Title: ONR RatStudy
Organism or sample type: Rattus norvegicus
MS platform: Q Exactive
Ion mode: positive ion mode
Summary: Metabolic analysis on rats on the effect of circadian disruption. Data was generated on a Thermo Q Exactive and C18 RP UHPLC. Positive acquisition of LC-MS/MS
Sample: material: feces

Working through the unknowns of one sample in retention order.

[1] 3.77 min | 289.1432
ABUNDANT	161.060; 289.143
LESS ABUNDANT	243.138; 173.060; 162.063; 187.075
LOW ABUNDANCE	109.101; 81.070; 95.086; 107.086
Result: Tentatively CC1(C(=O)O)CCCC2(C)c3ccc(O)cc3C(=O)CC12 (C17H20O4, [M+H]+). Likely class: Prenol lipids. (p = 0.64).
Candidates for C17H20O4 [M+H]+, with the chance of each: 0.64 CC1(C(=O)O)CCCC2(C)c3ccc(O)cc3C(=O)CC12; 0.03 CC1(C(=O)O)CCCC2(C)c3cc(O)ccc3C(=O)CC12 (in silico); 0.33 not listed
Fragment ions: 289.143 C17H21O4+ precursor; 243.138 C16H19O2+ (CH2O2 lost); 187.075 C12H11O2+; 173.060 C11H9O2+; 161.060 C10H9O2+; 109.101 C8H13+

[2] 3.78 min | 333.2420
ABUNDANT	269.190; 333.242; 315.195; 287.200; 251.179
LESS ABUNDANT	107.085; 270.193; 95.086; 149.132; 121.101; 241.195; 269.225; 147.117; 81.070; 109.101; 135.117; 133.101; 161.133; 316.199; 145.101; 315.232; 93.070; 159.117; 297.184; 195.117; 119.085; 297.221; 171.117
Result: Ion C21H33O3+, likely [M+H]+ of C21H32O3; structure open. Likely class: Steroids and steroid derivatives. (p = 0.71).
Candidates for C21H32O3 [M+H]+, with the chance of each: 0.14 Alfaxalone, CC(=O)C1CCC2C3CCC4CC(O)CCC4(C)C3C(=O)CC12C; 0.10 5beta-dihydrodeoxycorticosterone, CC12CCC(=O)CC1CCC1C2CCC2(C)C(C(=O)CO)CCC12; 0.07 CC(O)C1CCC2C3C(=O)C=C4CC(O)CCC4(C)C3CCC12C; 0.05 oxymetholone, CC12CC(=CO)C(=O)CC1CCC1C2CCC2(C)C1CCC2(C)O; 0.64 not listed
Fragment ions: 333.242 C21H33O3+ precursor; 315.232 C21H31O2+ (H2O lost); 297.221 C21H29O+ (2 H2O lost); 287.200 C19H27O2+ (C2H6O lost); 269.225 C20H29+ (CH2O2 + H2O lost); 269.190 C19H25O+ (C2H8O2 lost); 251.179 C19H23+ (C2H10O3 lost); 241.195 C18H25+ (C3H8O3 lost); 171.117 C13H15+; 161.133 C12H17+; 159.117 C12H15+; 149.132 C11H17+; 147.117 C11H15+; 145.101 C11H13+; 135.117 C10H15+; 133.101 C10H13+; 119.085 C9H11+; 109.101 C8H13+; 107.085 C8H11+; 95.086 C7H11+; 93.070 C7H9+; 81.070 C6H9+

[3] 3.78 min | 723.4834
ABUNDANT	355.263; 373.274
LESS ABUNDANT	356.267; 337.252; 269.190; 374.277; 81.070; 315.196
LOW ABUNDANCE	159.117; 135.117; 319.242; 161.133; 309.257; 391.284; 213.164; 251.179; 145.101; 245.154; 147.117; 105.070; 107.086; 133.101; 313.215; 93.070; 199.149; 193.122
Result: Best ion formula, uncertain: C42H68NaO8+. This ion alone may not settle the call. (p = 0.60).
Fragment ions: 251.179 C19H23+; 245.154 C16H21O2+; 213.164 C16H21+; 161.133 C12H17+; 159.117 C12H15+; 145.101 C11H13+; 135.117 C10H15+; 81.070 C6H9+

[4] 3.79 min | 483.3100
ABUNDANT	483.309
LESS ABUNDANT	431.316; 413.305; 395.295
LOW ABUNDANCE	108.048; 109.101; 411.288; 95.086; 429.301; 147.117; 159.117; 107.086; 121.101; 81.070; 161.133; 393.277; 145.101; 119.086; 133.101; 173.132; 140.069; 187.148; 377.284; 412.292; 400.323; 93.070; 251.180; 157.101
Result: Best ion formula, uncertain: C28H44NaO5+. (p = 0.59).
Fragment ions: 483.309 C28H44NaO5+ precursor; 251.180 C19H23+; 187.148 C14H19+; 173.132 C13H17+; 161.133 C12H17+; 159.117 C12H15+; 157.101 C12H13+; 147.117 C11H15+; 145.101 C11H13+; 133.101 C10H13+; 119.086 C9H11+; 109.101 C8H13+; 107.086 C8H11+; 95.086 C7H11+; 93.070 C7H9+; 81.070 C6H9+

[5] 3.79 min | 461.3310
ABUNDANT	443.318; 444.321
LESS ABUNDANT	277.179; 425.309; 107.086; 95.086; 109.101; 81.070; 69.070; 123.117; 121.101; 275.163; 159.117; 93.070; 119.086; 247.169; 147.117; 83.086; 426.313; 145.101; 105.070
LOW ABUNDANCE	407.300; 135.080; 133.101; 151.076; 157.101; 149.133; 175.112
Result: Mass differences fit 2 H2O to 425.309. Low-mass fragments fit 159.117 C12H15+, 157.101 C12H13+, 149.133 C11H17+, 147.117 C11H15+, 145.101 C11H13+, 133.101 C10H13+, 123.117 C9H15+, 119.086 C9H11+, 109.101 C8H13+, 107.086 C8H11+, 105.070 C8H9+, 95.086 C7H11+, 93.070 C7H9+, 83.086 C6H11+, 81.070 C6H9+, 69.070 C5H9+.

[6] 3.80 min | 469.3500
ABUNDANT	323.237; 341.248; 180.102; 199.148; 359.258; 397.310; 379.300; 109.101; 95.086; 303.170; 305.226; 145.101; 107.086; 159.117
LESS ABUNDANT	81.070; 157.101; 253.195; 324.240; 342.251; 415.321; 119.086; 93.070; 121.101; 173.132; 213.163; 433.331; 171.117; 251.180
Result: Ion C27H49O6+, likely [M+H]+ of C27H48O6; structure open. A better scan would help confirm this. (p = 0.82).
Fragment ions: 433.331 C27H45O4+ (2 H2O lost); 415.321 C27H43O3+ (3 H2O lost); 397.310 C27H41O2+ (H8O4 lost); 379.300 C27H39O+ (H10O5 lost); 253.195 C19H25+; 251.180 C19H23+; 213.163 C16H21+; 199.148 C15H19+; 173.132 C13H17+; 171.117 C13H15+; 159.117 C12H15+; 157.101 C12H13+; 145.101 C11H13+; 119.086 C9H11+; 109.101 C8H13+; 107.086 C8H11+; 95.086 C7H11+; 93.070 C7H9+; 81.070 C6H9+

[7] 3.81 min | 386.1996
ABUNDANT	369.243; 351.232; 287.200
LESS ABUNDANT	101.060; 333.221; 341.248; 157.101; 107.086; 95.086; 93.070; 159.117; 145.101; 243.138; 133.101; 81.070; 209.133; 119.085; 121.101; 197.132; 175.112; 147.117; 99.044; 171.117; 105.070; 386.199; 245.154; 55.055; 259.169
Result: Low-mass fragments fit 171.117 C13H15+, 159.117 C12H15+, 157.101 C12H13+, 147.117 C11H15+, 145.101 C11H13+, 133.101 C10H13+, 119.085 C9H11+, 107.086 C8H11+, 105.070 C8H9+, 95.086 C7H11+, 93.070 C7H9+, 81.070 C6H9+, 55.055 C4H7+.

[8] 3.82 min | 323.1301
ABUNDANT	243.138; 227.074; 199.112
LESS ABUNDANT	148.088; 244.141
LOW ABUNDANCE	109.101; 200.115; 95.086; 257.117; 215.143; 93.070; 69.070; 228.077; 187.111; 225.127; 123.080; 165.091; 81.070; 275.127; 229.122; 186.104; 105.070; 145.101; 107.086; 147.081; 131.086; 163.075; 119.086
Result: Candidate ion formulas, none certain: C17H23O4S+ 0.16. Low-mass fragments fit 109.101 C8H13+, 95.086 C7H11+, 93.070 C7H9+, 69.070 C5H9+.

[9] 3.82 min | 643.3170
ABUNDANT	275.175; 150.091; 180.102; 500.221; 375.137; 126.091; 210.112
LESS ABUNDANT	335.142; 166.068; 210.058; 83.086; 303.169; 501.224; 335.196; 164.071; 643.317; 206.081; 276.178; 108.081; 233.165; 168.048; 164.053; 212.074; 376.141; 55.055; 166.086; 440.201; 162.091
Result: Ion C33H47N4O7S+, likely [M+H]+ of C33H46N4O7S; structure open. (p = 0.75).
Fragment ions: 643.317 C33H47N4O7S+ precursor; 500.221 C26H34N3O5S+; 440.201 C24H30N3O3S+; 375.137 C19H23N2O4S+; 335.196 C18H27N2O4+; 303.169 C17H23N2O3+; 275.175 C16H23N2O2+; 233.165 C14H21N2O+; 212.074 C10H14NO2S+; 210.112 C11H16NO3+; 210.058 C10H12NO2S+; 206.081 C11H12NO3+; 180.102 C10H14NO2+; 168.048 C8H10NOS+; 166.086 C9H12NO2+; 166.068 C9H12NS+; 164.071 C9H10NO2+; 164.053 C9H10NS+; 162.091 C10H12NO+; 150.091 C9H12NO+; 126.091 C7H12NO+; 108.081 C7H10N+; 83.086 C6H11+; 55.055 C4H7+

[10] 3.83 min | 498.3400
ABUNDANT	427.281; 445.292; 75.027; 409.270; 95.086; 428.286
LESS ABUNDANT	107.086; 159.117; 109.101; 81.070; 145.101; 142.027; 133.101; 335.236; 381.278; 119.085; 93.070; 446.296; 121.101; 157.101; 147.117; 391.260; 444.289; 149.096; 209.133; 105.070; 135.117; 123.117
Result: Best ion formula, uncertain: C27H48NO7+. This ion alone may not settle the call. (p = 0.86).
Fragment ions: 445.292 C27H41O5+ (2 H2O + NH3 lost); 444.289 C27H40O5+•; 427.281 C27H39O4+ (H9NO3 lost); 381.278 C26H37O2+; 335.236 C24H31O+; 209.133 C16H17+; 159.117 C12H15+; 157.101 C12H13+; 149.096 C10H13O+; 147.117 C11H15+; 145.101 C11H13+; 142.027 C6H6O4+•; 135.117 C10H15+; 133.101 C10H13+; 123.117 C9H15+; 119.085 C9H11+; 109.101 C8H13+; 107.086 C8H11+; 105.070 C8H9+; 95.086 C7H11+; 93.070 C7H9+; 81.070 C6H9+

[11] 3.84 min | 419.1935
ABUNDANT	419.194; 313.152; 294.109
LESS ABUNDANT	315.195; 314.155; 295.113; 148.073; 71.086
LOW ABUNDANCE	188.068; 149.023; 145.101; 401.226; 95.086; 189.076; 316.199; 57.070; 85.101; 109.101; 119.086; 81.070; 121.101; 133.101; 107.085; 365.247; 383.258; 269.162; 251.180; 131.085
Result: Low-mass fragments fit 145.101 C11H13+, 119.086 C9H11+, 109.101 C8H13+, 95.086 C7H11+, 85.101 C6H13+, 81.070 C6H9+, 71.086 C5H11+, 57.070 C4H9+.

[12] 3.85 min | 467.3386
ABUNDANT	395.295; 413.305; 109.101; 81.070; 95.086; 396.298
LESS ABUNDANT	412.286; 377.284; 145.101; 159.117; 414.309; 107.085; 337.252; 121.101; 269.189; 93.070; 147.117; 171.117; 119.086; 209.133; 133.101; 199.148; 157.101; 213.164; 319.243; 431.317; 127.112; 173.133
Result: Ion C27H47O6+, likely [M+H]+ of C27H46O6; structure open. Likely class: Steroids and steroid derivatives. A better scan would help confirm this. (p = 0.87).
Fragment ions: 431.317 C27H43O4+ (2 H2O lost); 413.305 C27H41O3+ (3 H2O lost); 395.295 C27H39O2+ (H8O4 lost); 377.284 C27H37O+ (H10O5 lost); 337.252 C24H33O+; 319.243 C24H31+; 213.164 C16H21+; 209.133 C16H17+; 199.148 C15H19+; 173.133 C13H17+; 171.117 C13H15+; 159.117 C12H15+; 157.101 C12H13+; 147.117 C11H15+; 145.101 C11H13+; 133.101 C10H13+; 127.112 C8H15O+; 119.086 C9H11+; 109.101 C8H13+; 107.085 C8H11+; 95.086 C7H11+; 93.070 C7H9+; 81.070 C6H9+

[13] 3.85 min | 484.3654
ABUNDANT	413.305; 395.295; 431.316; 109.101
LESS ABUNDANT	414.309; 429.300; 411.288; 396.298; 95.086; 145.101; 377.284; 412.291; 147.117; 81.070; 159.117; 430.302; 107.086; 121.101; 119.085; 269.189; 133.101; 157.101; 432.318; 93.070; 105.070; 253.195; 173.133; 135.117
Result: Ion C27H50NO6+, likely [M+NH4]+ of C27H46O6; structure open. Likely class: Steroids and steroid derivatives. A better scan would help confirm this. (p = 0.88).
Fragment ions: 431.316 C27H43O4+ (2 H2O + NH3 lost); 413.305 C27H41O3+ (H9NO3 lost); 395.295 C27H39O2+ (H11NO4 lost); 253.195 C19H25+; 173.133 C13H17+; 159.117 C12H15+; 157.101 C12H13+; 147.117 C11H15+; 145.101 C11H13+; 135.117 C10H15+; 133.101 C10H13+; 119.085 C9H11+; 109.101 C8H13+; 107.086 C8H11+; 105.070 C8H9+; 95.086 C7H11+; 93.070 C7H9+; 81.070 C6H9+

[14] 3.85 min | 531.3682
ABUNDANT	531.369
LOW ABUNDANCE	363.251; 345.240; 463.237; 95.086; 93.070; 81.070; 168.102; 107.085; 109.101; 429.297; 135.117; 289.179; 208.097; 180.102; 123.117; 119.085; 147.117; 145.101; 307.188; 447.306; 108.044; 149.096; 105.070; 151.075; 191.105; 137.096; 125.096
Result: Low-mass fragments fit 147.117 C11H15+, 145.101 C11H13+, 135.117 C10H15+, 123.117 C9H15+, 119.085 C9H11+, 109.101 C8H13+, 107.085 C8H11+, 105.070 C8H9+, 95.086 C7H11+, 93.070 C7H9+, 81.070 C6H9+.

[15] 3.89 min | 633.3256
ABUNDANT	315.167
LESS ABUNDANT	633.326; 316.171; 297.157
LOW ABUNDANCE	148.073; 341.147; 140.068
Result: Best ion formula, uncertain: C33H46N4NaO7+. This ion alone may not settle the call. (p = 0.70).
Fragment ions: 633.326 C33H46N4NaO7+ precursor; 148.073 C7H11NNaO+

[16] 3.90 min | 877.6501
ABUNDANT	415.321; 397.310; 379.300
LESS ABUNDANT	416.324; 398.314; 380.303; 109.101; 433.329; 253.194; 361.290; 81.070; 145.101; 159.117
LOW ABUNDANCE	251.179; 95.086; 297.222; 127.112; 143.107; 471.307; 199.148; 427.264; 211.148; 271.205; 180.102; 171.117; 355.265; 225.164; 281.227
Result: Low-mass fragments fit 171.117 C13H15+, 159.117 C12H15+, 145.101 C11H13+, 109.101 C8H13+, 95.086 C7H11+, 81.070 C6H9+.

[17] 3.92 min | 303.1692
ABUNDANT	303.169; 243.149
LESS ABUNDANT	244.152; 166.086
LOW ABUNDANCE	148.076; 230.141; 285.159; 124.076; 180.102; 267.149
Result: Tentatively CCC1=C(C)C(=O)NC1=Cc1[nH]c(C)c(CCC(=O)O)c1C or a related isomer (C17H22N2O3, [M+H]+). Likely class: Tetrapyrroles and derivatives. (p = 0.52).
Candidates for C17H22N2O3 [M+H]+, with the chance of each: 0.29 CCC1=C(C)C(=O)NC1=Cc1[nH]c(C)c(CCC(=O)O)c1C; 0.05 CCC1=C(CC)C(=Cc2[nH]cc(CCC(=O)O)c2C)NC1=O; 0.04 CCC1=C(C)C(=O)NC1=Cc1cc(C)c(CCCC(=O)O)[nH]1; 0.62 not listed
Fragment ions: 303.169 C17H23N2O3+ precursor; 285.159 C17H21N2O2+ (H2O lost); 243.149 C15H19N2O+ (C2H4O2 lost); 166.086 C9H12NO2+; 148.076 C9H10NO+; 124.076 C7H10NO+

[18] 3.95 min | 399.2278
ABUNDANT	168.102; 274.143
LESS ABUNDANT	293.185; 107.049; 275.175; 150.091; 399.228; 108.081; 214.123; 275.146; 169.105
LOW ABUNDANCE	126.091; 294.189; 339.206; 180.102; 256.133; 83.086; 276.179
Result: Ion C23H31N2O4+, likely [M+H]+ of C23H30N2O4; structure open. (p = 0.84).
Fragment ions: 399.228 C23H31N2O4+ precursor; 339.206 C21H27N2O2+ (C2H4O2 lost); 293.185 C16H25N2O3+; 275.175 C16H23N2O2+; 274.143 C16H20NO3+; 256.133 C16H18NO2+; 214.123 C14H16NO+; 180.102 C10H14NO2+; 168.102 C9H14NO2+; 150.091 C9H12NO+; 126.091 C7H12NO+; 108.081 C7H10N+; 107.049 C7H7O+; 83.086 C6H11+

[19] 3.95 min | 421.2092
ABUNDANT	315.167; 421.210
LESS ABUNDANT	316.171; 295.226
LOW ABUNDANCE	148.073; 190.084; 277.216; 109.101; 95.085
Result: Ion C23H30N2NaO4+, likely [M+Na]+ of C23H30N2O4; structure open. (p = 0.72).
Fragment ions: 421.210 C23H30N2NaO4+ precursor; 315.167 C16H24N2NaO3+; 190.084 C9H13NNaO2+; 148.073 C7H11NNaO+
